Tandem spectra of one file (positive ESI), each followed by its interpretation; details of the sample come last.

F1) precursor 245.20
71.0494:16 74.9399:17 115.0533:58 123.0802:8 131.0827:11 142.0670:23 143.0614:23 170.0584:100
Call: Likely inorganic or metal-containing ion. A better scan would help confirm this. Retention time: 7.9 min.

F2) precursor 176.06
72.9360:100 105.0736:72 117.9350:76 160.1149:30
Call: Likely inorganic or metal-containing ion. A better scan would help confirm this. Retention time: 7.9 min.

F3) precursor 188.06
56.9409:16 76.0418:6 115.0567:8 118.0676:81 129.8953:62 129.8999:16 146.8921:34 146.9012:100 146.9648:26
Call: Likely inorganic or metal-containing ion. A better scan would help confirm this. Retention time: 7.9 min.

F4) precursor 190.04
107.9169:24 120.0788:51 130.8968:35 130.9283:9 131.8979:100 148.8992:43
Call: Likely inorganic or metal-containing ion. A better scan would help confirm this. Retention time: 7.9 min.

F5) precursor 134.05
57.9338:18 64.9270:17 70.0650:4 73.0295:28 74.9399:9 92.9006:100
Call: Likely inorganic or metal-containing ion. Retention time: 7.9 min.

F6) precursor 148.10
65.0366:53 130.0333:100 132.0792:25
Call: Likely inorganic or metal-containing ion. A better scan would help confirm this. Retention time: 7.9 min.

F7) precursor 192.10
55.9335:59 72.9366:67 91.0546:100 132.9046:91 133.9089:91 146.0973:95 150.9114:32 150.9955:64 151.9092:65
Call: Likely inorganic or metal-containing ion. A better scan would help confirm this. Retention time: 7.9 min.

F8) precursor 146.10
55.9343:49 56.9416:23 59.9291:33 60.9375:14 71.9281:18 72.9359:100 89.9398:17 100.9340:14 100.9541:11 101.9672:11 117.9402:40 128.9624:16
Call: Likely inorganic or metal-containing ion. Retention time: 7.9 min.

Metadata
Organism or sample type: Mus musculus
MS platform: ABI Sciex 5600 TripleTOF
Study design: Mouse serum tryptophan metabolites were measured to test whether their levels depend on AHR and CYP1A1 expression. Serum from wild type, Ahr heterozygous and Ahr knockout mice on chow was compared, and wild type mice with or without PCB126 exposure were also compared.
Material: serum
Treatment: none (chow diet)
Genotype: Ahr heterozygous (Ahr+/-)
Sample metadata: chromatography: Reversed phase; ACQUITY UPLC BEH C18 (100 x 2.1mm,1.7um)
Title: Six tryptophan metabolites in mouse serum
